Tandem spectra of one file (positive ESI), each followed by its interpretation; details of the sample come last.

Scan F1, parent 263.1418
[84.0459,161]
[84.0814,153] C5H10N+ (C6H13NO3S lost)
[86.0974,1000] C5H12N+ (C6H11NO3S lost)
[110.0711,215]
[119.0492,95] C8H7O+ (C3H16N2O2S lost)
[120.0813,208]
[130.0669,107]
[132.0804,130] C9H10N+ (C2H13NO3S lost)
[136.0760,170] C8H10NO+ (C3H13NO2S lost)
[144.0809,165] C10H10N+ (CH13NO3S lost)
[150.0579,103] C5H12NO2S+ (C6H11NO lost)
[156.0789,144]
[159.0916,117] C10H11N2+ (CH12O3S lost)
[170.0590,111]
ID: Tentatively Leu-met, CSCCC(NC(=O)C(N)CC(C)C)C(=O)O or a related isomer (C11H22N2O3S, [M+H]+). Class: Carboxylic acids and derivatives. Observed at 180 s.

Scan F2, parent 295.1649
[84.0824,537]
[86.0971,1000] C5H12N+
[110.0706,315]
[120.0806,854]
[121.0818,151]
[129.1024,319] C6H13N2O+ (C9H10O3 lost)
[130.0868,288] C6H12NO2+ (C9H11NO2 lost)
[136.0740,473]
[147.1131,217] C6H15N2O2+ (C9H8O2 lost)
[158.0910,164]
[164.0906,217]
[165.0522,157]
[166.0862,209] C9H12NO2+ (C6H11NO2 lost)
[175.1186,260]
ID: Tentatively H-Leu-Tyr-OH, CC(C)CC(N)C(=O)NC(Cc1ccc(O)cc1)C(=O)O or a related isomer (C15H22N2O4, [M+H]+). Class: Carboxylic acids and derivatives. This scan alone may not settle the call. Observed at 181 s.
Structure candidates for C15H22N2O4 [M+H]+, most likely first: H-Leu-Tyr-OH, CC(C)CC(N)C(=O)NC(Cc1ccc(O)cc1)C(=O)O, p=0.53 | Ile-Tyr, CCC(C)C(N)C(=O)NC(Cc1ccc(O)cc1)C(=O)O, p=0.08 | other, p=0.39

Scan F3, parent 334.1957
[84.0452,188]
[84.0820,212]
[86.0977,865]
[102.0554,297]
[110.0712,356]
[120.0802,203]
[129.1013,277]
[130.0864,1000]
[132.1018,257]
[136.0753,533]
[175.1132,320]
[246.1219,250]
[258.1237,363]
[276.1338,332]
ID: Small ions: 132.1018 C6H14NO2+, 130.0864 C6H12NO2+, 110.0712 C5H8N3+, 102.0554 C4H8NO2+. Often a marker: 110.0712 (histidine immonium); isomers are possible. Observed at 182 s.

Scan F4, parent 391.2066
[86.0976,186]
[116.0703,130] C5H10NO2+
[120.0808,93]
[129.1020,122] C6H13N2O+
[136.0754,148] C8H10NO+
[159.0894,138]
[164.1080,89]
[169.1338,91] C9H17N2O+
[212.1281,171] C11H18NO3+ (C6H13NO5 lost)
[217.1365,95]
[230.1378,1000] C11H20NO4+ (C6H11NO4 lost)
[307.1646,214] C16H23N2O4+ (CH8O4 lost)
[309.1823,130]
[355.1862,281] C17H27N2O6+ (2 H2O lost)
ID: Likely formula C17H30N2O8 ([M+H]+, ion C17H31N2O8+). Class: Carboxylic acids and derivatives. This scan alone may not settle the call. Observed at 182 s.
Structure candidates for C17H30N2O8 [M+H]+, most likely first: CC(C)CC(NCC(=O)C(O)C(O)C(O)CO)C(=O)N1CCCC1C(=O)O (in silico), p=0.14 | other, p=0.86

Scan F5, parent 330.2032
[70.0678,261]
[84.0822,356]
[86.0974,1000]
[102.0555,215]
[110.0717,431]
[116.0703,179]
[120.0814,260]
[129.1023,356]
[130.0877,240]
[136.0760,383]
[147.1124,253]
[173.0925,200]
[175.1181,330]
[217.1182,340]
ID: Small ions: 147.1124 C6H15N2O2+, 136.0760 C8H10NO+, 129.1023 C6H13N2O+, 116.0703 C5H10NO2+, 102.0555 C4H8NO2+. Often a marker: 136.0760 (tyrosine immonium); isomers are possible. Observed at 183 s.

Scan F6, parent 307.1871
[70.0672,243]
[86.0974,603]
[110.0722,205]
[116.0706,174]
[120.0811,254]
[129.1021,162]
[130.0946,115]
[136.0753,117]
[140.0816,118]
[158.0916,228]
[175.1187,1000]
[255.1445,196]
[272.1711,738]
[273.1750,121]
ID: Small ions: 140.0816 C6H10N3O+, 129.1021 C6H13N2O+, 116.0706 C5H10NO2+. Observed at 184 s.

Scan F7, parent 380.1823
[72.0832,78]
[84.0820,94]
[86.0974,169] C5H12N+
[102.0560,83]
[110.0715,212] C5H8N3+
[120.0806,1000]
[121.0843,73]
[129.1021,144] C6H13N2O+
[130.0862,89] C6H12NO2+
[136.0746,161] C8H10NO+
[147.1131,76] C6H15N2O2+
[182.0820,70] C9H12NO3+ (C9H14N2O3 lost)
[219.1485,112] C13H19N2O+ (C5H7NO5 lost)
[223.1542,82]
ID: Likely formula C18H25N3O6 ([M+H]+, ion C18H26N3O6+). Observed at 185 s.
Structure candidates for C18H25N3O6 [M+H]+, most likely first: Val-Phe-Asp, CC(C)C(N)C(=O)NC(Cc1ccccc1)C(=O)NC(CC(=O)O)C(=O)O, p=0.20 | other, p=0.80

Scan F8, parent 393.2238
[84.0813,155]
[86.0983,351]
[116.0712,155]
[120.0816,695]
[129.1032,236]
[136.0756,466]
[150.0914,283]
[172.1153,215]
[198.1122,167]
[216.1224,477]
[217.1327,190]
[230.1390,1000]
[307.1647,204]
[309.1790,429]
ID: Small ions: 150.0914 C9H12NO+, 136.0756 C8H10NO+, 116.0712 C5H10NO2+, 84.0813 C5H10N+. Often a marker: 136.0756 (tyrosine immonium), 84.0813 (lysine or pipecolate immonium); isomers are possible. Observed at 185 s.

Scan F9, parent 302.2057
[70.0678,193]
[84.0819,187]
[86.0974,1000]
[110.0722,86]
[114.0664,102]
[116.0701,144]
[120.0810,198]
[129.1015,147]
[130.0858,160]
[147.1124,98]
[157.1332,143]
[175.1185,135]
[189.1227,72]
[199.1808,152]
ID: Small ions: 157.1332 C8H17N2O+, 147.1124 C6H15N2O2+, 116.0701 C5H10NO2+, 114.0664 C4H8N3O+. Observed at 186 s.

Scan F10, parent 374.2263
[84.0816,218] C5H10N+
[86.0974,1000] C5H12N+
[110.0717,198] C5H8N3+
[120.0818,229]
[129.1029,260] C6H13N2O+
[130.0495,198] C5H8NO3+
[130.0866,130] C6H12NO2+
[136.0761,215] C8H10NO+
[147.0751,158]
[147.1124,179] C6H15N2O2+
[148.0604,209] C5H10NO4+
[188.0698,133] C11H10NO2+ (C6H22N2O4 lost)
[199.1798,476] C11H23N2O+ (C6H9NO5 lost)
[261.1455,314] C11H21N2O5+ (C6H11NO lost)
ID: Tentatively Leu-Ile-Glu, CCC(C)C(NC(=O)C(N)CC(C)C)C(=O)NC(CCC(=O)O)C(=O)O or a related isomer (C17H31N3O6, [M+H]+). Observed at 186 s.

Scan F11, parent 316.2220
[70.0669,110]
[84.0819,136]
[86.0972,1000] C5H12N+
[110.0720,176] C5H8N3+
[116.0702,209] C5H10NO2+
[120.0806,225]
[129.1025,86] C6H13N2O+ (C9H17NO3 lost)
[130.0852,142] C6H12NO2+ (C9H18N2O2 lost)
[136.0767,127]
[173.1291,229] C8H17N2O2+ (C7H13NO2 lost)
[175.1171,103]
[199.1809,180] C11H23N2O+ (C4H7NO3 lost)
[203.1389,85] C9H19N2O3+ (C6H11NO lost)
[277.1277,213]
ID: Likely formula C15H29N3O4 ([M+H]+, ion C15H30N3O4+). Observed at 188 s.

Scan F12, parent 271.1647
[86.0976,29]
[94.0667,68]
[98.0976,43]
[101.0614,33]
[108.0808,55] C7H10N+ (C6H13NO4 lost)
[126.0907,62] C7H12NO+ (C6H11NO3 lost)
[136.0761,190] C8H10NO+ (C5H13NO3 lost)
[144.1020,40] C7H14NO2+ (C6H9NO2 lost)
[152.0704,26] C8H10NO2+ (C5H13NO2 lost)
[154.0865,115] C8H12NO2+ (C5H11NO2 lost)
[171.1126,88] C8H15N2O2+ (C5H8O2 lost)
[178.0858,30] C10H12NO2+ (C3H11NO2 lost)
[253.1565,34]
[271.1650,1000] C13H23N2O4+ precursor
ID: Likely formula C13H22N2O4 ([M+H]+, ion C13H23N2O4+). Observed at 189 s.
Structure candidates for C13H22N2O4 [M+H]+, most likely first: O=C(O)CCCCN=CCC=NCCCCC(=O)O (in silico), p=0.10 | other, p=0.90

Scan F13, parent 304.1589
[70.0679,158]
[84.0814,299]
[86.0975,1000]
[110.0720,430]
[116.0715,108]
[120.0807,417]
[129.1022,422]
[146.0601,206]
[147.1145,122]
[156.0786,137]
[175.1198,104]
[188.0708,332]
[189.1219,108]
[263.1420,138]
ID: Small ions: 84.0814 C5H10N+. Often a marker: 84.0814 (lysine or pipecolate immonium); isomers are possible. Observed at 190 s.

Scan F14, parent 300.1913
[70.0667,198]
[84.0815,179] C5H10N+
[86.0975,1000]
[110.0716,288] C5H8N3+ (C9H18O4 lost)
[116.0709,667] C5H10NO2+ (C9H16N2O2 lost)
[120.0806,175]
[129.1024,219] C6H13N2O+ (C8H13NO3 lost)
[130.0865,154] C6H12NO2+ (C8H14N2O2 lost)
[136.0756,145] C8H10NO+ (C6H16N2O3 lost)
[147.1125,154] C6H15N2O2+ (C8H11NO2 lost)
[156.0771,300] C6H10N3O2+ (C8H16O2 lost)
[157.1336,400] C8H17N2O+ (C6H9NO3 lost)
[175.1156,122]
[298.1812,155]
ID: Likely formula C14H25N3O4 ([M+H]+, ion C14H26N3O4+). Observed at 191 s.
Structure candidates for C14H25N3O4 [M+H]+, most likely first: Leu-Ala-Pro, CC(C)CC(N)C(=O)NC(C)C(=O)N1CCCC1C(=O)O, p=0.08 | Ala-Ile-Pro, CCC(C)C(NC(=O)C(C)N)C(=O)N1CCCC1C(=O)O, p=0.03 | other, p=0.89

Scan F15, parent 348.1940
[70.0673,377]
[72.0827,500]
[84.0446,201] C4H6NO+
[84.0820,229]
[86.0977,1000]
[110.0704,384] C5H8N3+
[120.0805,585]
[129.1020,399] C6H13N2O+
[136.0752,434] C8H10NO+
[147.1121,231] C6H15N2O2+
[150.0587,382] C5H12NO2S+ (C10H18N2O2 lost)
[159.0920,287] C10H11N2+ (C5H19NO4S lost)
[171.1496,609] C9H19N2O+ (C6H11NO3S lost)
[175.1193,232]
ID: Likely formula C15H29N3O4S ([M+H]+, ion C15H30N3O4S+). Observed at 191 s.
Structure candidates for C15H29N3O4S [M+H]+, most likely first: Val-Val-Met, CSCCC(NC(=O)C(NC(=O)C(N)C(C)C)C(C)C)C(=O)O, p=0.47 | other, p=0.53

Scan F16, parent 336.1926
[70.0676,87]
[72.0823,115]
[84.0818,190]
[86.0976,406]
[110.0718,145] C5H8N3+
[116.0700,104] C5H10NO2+
[120.0814,1000]
[129.1017,268] C6H13N2O+
[130.0867,100] C6H12NO2+
[136.0759,113] C8H10NO+
[147.1140,143]
[157.1318,143]
[175.1181,149]
[234.1221,134]
ID: Tentatively Ala-Val-Phe, CC(N)C(=O)NC(C(=O)NC(Cc1ccccc1)C(=O)O)C(C)C or a related isomer (C17H25N3O4, [M+H]+). This scan alone may not settle the call. Observed at 193 s.
Structure candidates for C17H25N3O4 [M+H]+, most likely first: Gly-Leu-Phe, CC(C)CC(NC(=O)CN)C(=O)NC(Cc1ccccc1)C(=O)O, p=0.12 | Ala-Val-Phe, CC(N)C(=O)NC(C(=O)NC(Cc1ccccc1)C(=O)O)C(C)C, p=0.05 | Val-Ala-Phe, CC(NC(=O)C(N)C(C)C)C(=O)NC(Cc1ccccc1)C(=O)O, p=0.05 | Leu-Gly-Phe, CC(C)CC(N)C(=O)NCC(=O)NC(Cc1ccccc1)C(=O)O, p=0.03 | other, p=0.75

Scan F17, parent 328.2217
[70.0668,87]
[86.0969,331] C5H12N+
[103.0547,114] C8H7+
[110.0721,91] C5H8N3+
[116.0704,354] C5H10NO2+
[120.0815,1000]
[121.0847,82]
[129.1022,113] C6H13N2O+ (C10H17NO3 lost)
[130.0852,83]
[132.0439,264] C8H6NO+ (C8H24N2O3 lost)
[136.0756,206] C8H10NO+ (C8H20N2O3 lost)
[175.1194,79]
[185.1648,171] C10H21N2O+ (C6H9NO3 lost)
[244.1080,105]
ID: Likely formula C16H29N3O4 ([M+H]+, ion C16H30N3O4+). Observed at 195 s.

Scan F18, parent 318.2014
[72.0822,163]
[84.0801,90] C5H10N+
[86.0974,530] C5H12N+
[102.0922,163] C5H12NO+
[110.0709,95] C5H8N3+
[114.0910,144] C6H12NO+
[120.0807,134]
[129.1017,136] C6H13N2O+ (C8H15NO4 lost)
[143.1176,127] C7H15N2O+ (C7H13NO4 lost)
[159.1129,1000] C7H15N2O2+ (C7H13NO3 lost)
[160.1154,81]
[173.1278,207] C8H17N2O2+ (C6H11NO3 lost)
[199.1788,71]
[219.1127,122] C12H15N2O2+ (C2H13NO3 lost)
ID: Tentatively Ser-Val-Leu, CC(C)CC(NC(=O)C(NC(=O)C(N)CO)C(C)C)C(=O)O or a related isomer (C14H27N3O5, [M+H]+). Class: Carboxylic acids and derivatives. Observed at 195 s.
Structure candidates for C14H27N3O5 [M+H]+, most likely first: Ser-Val-Ile, CCC(C)C(NC(=O)C(NC(=O)C(N)CO)C(C)C)C(=O)O, p=0.20 | Ser-Val-Leu, CC(C)CC(NC(=O)C(NC(=O)C(N)CO)C(C)C)C(=O)O, p=0.15 | Ser-Leu-Val, CC(C)CC(NC(=O)C(N)CO)C(=O)NC(C(=O)O)C(C)C, p=0.07 | other, p=0.58

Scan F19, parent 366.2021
[70.0681,220]
[86.0975,921]
[110.0708,198] C5H8N3+
[120.0808,1000]
[129.1028,241] C6H13N2O+
[136.0760,297] C8H10NO+
[143.1170,148] C7H15N2O+
[147.1125,165] C6H15N2O2+
[157.1331,191] C8H17N2O+
[175.1193,169]
[187.1433,352] C9H19N2O2+ (C9H9NO3 lost)
[204.1318,178]
[275.1728,180]
[330.1188,180]
ID: Likely formula C18H27N3O5 ([M+H]+, ion C18H28N3O5+). Class: Polypeptides. Observed at 196 s.
Structure candidates for C18H27N3O5 [M+H]+, most likely first: Leu-Phe-Ser, CC(C)CC(N)C(=O)NC(Cc1ccccc1)C(=O)NC(CO)C(=O)O, p=0.15 | Leu-Ser-Phe, CC(C)CC(N)C(=O)NC(CO)C(=O)NC(Cc1ccccc1)C(=O)O, p=0.04 | other, p=0.81

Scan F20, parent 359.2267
[72.0829,368]
[84.0457,311]
[84.0803,242] C5H10N+
[86.0978,1000]
[110.0713,342] C5H8N3+
[120.0815,493]
[129.0659,253] C5H9N2O2+
[129.1037,369]
[130.0870,307] C6H12NO2+
[175.1152,302]
[183.1119,732] C9H15N2O2+ (C7H16N2O3 lost)
[197.1291,264] C10H17N2O2+ (C6H14N2O3 lost)
[201.1239,387] C9H17N2O3+ (C7H14N2O2 lost)
[215.1382,281] C10H19N2O3+ (C6H12N2O2 lost)
ID: Likely formula C16H30N4O5 ([M+H]+, ion C16H31N4O5+). Observed at 196 s.

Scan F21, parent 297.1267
[84.0809,58] C5H10N+
[86.0958,59] C5H12N+
[103.0548,106] C8H7+ (C6H14N2O3S lost)
[110.0715,44]
[120.0807,1000]
[121.0840,66]
[129.1014,63] C6H13N2O+ (C8H8O2S lost)
[130.0870,56] C6H12NO2+ (C8H9NOS lost)
[136.0748,111] C8H10NO+ (C6H11NO2S lost)
[162.1016,48]
[180.1021,130] C10H14NO2+ (C4H7NOS lost)
ID: Best ion formula, uncertain: C14H21N2O3S+. This spectrum alone may not be enough to confirm it. Observed at 198 s.
Structure candidates for C14H20N2O3S [M+H]+, most likely first: H-Phe-Met-OH, CSCCC(NC(=O)C(N)Cc1ccccc1)C(=O)O, p=0.41 | other, p=0.59

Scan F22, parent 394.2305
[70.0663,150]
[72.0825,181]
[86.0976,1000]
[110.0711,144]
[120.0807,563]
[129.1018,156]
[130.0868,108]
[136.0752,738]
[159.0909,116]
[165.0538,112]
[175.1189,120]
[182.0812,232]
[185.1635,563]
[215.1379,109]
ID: Small ions: 130.0868 C6H12NO2+, 110.0711 C5H8N3+. Observed at 198 s.

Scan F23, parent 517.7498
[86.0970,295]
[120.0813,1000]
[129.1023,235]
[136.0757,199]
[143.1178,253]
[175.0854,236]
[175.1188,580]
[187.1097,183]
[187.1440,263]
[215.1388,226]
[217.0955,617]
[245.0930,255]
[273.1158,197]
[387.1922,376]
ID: Small ions: 143.1178 C7H15N2O+, 136.0757 C8H10NO+, 129.1023 C6H13N2O+, 86.0970 C5H12N+. Often a marker: 136.0757 (tyrosine immonium), 86.0970 (leucine or isoleucine immonium); isomers are possible. Observed at 199 s.

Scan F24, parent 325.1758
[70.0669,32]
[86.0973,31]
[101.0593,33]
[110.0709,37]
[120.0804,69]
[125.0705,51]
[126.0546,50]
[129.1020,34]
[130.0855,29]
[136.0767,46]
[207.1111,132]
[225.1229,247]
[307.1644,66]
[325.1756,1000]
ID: Precursor loses H2O to 307.1644. Small ions: 129.1020 C6H13N2O+, 110.0709 C5H8N3+. Often a marker: 110.0709 (histidine immonium); isomers are possible. Observed at 199 s.

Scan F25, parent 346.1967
[72.0821,389]
[86.0977,798]
[110.0709,241] C5H8N3+
[120.0812,492]
[127.0859,343] C6H11N2O+
[130.0861,270] C6H12NO2+
[132.1005,245]
[136.0754,221] C8H10NO+
[141.1014,316] C7H13N2O+
[142.0863,449] C7H12NO2+
[166.0866,220] C9H12NO2+ (C6H16N2O4 lost)
[169.0957,240]
[187.1071,1000] C8H15N2O3+ (C7H13NO3 lost)
[201.1231,480] C9H17N2O3+ (C6H11NO3 lost)
ID: Tentatively Leu-Asp-Val, CC(C)CC(N)C(=O)NC(CC(=O)O)C(=O)NC(C(=O)O)C(C)C or a related isomer (C15H27N3O6, [M+H]+). Observed at 199 s.

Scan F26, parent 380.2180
[70.0669,123]
[84.0462,82]
[86.0975,460]
[110.0713,171] C5H8N3+
[120.0812,1000]
[121.0832,92]
[129.1035,145]
[130.0872,114] C6H12NO2+
[136.0756,259] C8H10NO+
[200.1300,95]
[201.1239,133] C9H17N2O3+ (C10H13NO2 lost)
[223.1061,103]
[233.1636,145]
[336.1924,92] C17H26N3O4+ (C2H4O lost)
ID: Tentatively Leu-Phe-Thr, CC(C)CC(N)C(=O)NC(Cc1ccccc1)C(=O)NC(C(=O)O)C(C)O or a related isomer (C19H29N3O5, [M+H]+). Observed at 201 s.
Structure candidates for C19H29N3O5 [M+H]+, most likely first: Leu-Phe-Thr, CC(C)CC(N)C(=O)NC(Cc1ccccc1)C(=O)NC(C(=O)O)C(C)O, p=0.14 | Leu-Thr-Phe, CC(C)CC(N)C(=O)NC(C(=O)NC(Cc1ccccc1)C(=O)O)C(C)O, p=0.04 | Ile-Phe-Thr, CCC(C)C(N)C(=O)NC(Cc1ccccc1)C(=O)NC(C(=O)O)C(C)O, p=0.03 | other, p=0.79

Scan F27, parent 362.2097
[72.0828,467]
[84.0455,200]
[86.0974,1000] C5H12N+
[102.0558,221] C4H8NO2+
[110.0720,171] C5H8N3+
[120.0811,573]
[132.1019,244] C6H14NO2+
[136.0753,198] C8H10NO+
[150.0587,168] C5H12NO2S+
[185.1641,462] C10H21N2O+ (C6H11NO3S lost)
[197.1268,387]
[201.1233,321] C9H17N2O3+ (C7H15NOS lost)
[229.1181,213] C10H17N2O4+ (C6H15NS lost)
[243.1337,321] C11H19N2O4+ (C5H13NS lost)
ID: Likely formula C16H31N3O4S ([M+H]+, ion C16H32N3O4S+). Observed at 202 s.

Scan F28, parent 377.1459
[86.0970,132] C5H12N+
[120.0811,139]
[129.1019,68] C6H13N2O+
[172.0871,155] C10H10N3+
[198.0647,47]
[200.0776,59]
[200.1279,81]
[216.0761,80] C11H10N3O2+ (C6H11NO4 lost)
[243.0874,1000] C12H11N4O2+ (piece *n1c2nc(=O)[nH]c(=O)c-2nc2cc(C)c(C)cc21)
[244.0901,180]
[377.1469,386] C17H21N4O6+ precursor
ID: Likely Riboflavin, Cc1cc2nc3c(=O)[nH]c(=O)nc-3n(CC(O)C(O)C(O)CO)c2cc1C (C17H20N4O6, [M+H]+). Class: Pteridines and derivatives. Observed at 204 s.
Structure candidates for C17H20N4O6 [M+H]+, most likely first: Riboflavin, Cc1cc2nc3c(=O)[nH]c(=O)nc-3n(CC(O)C(O)C(O)CO)c2cc1C, p=0.89 | other, p=0.11

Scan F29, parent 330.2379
[70.0687,142]
[72.0824,758]
[86.0979,1000]
[110.0708,216] C5H8N3+
[120.0813,353]
[129.1024,176] C6H13N2O+
[130.0859,155] C6H12NO2+
[132.1014,159] C6H14NO2+ (C10H18N2O2 lost)
[136.0762,370] C8H10NO+ (C8H22N2O3 lost)
[159.0915,223] C10H11N2+ (C6H21NO4 lost)
[171.1489,742] C9H19N2O+ (C7H13NO3 lost)
[173.1283,219] C8H17N2O2+ (C8H15NO2 lost)
[185.1648,400] C10H21N2O+ (C6H11NO3 lost)
[231.1697,290] C11H23N2O3+ (C5H9NO lost)
ID: Likely formula C16H31N3O4 ([M+H]+, ion C16H32N3O4+). Observed at 207 s.
Structure candidates for C16H31N3O4 [M+H]+, most likely first: Val-Val-Ile, CCC(C)C(NC(=O)C(NC(=O)C(N)C(C)C)C(C)C)C(=O)O, p=0.30 | Val-Val-Leu, CC(C)CC(NC(=O)C(NC(=O)C(N)C(C)C)C(C)C)C(=O)O, p=0.09 | other, p=0.61

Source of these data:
Organism or sample type: Mus musculus
MS platform: maXis
Preparation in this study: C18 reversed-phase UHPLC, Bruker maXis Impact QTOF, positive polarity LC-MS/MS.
Study design: Untargeted LC-MS/MS metabolomics of mouse samples from a study of type I and type II natural killer T cells in non-alcoholic steatohepatitis.
Method: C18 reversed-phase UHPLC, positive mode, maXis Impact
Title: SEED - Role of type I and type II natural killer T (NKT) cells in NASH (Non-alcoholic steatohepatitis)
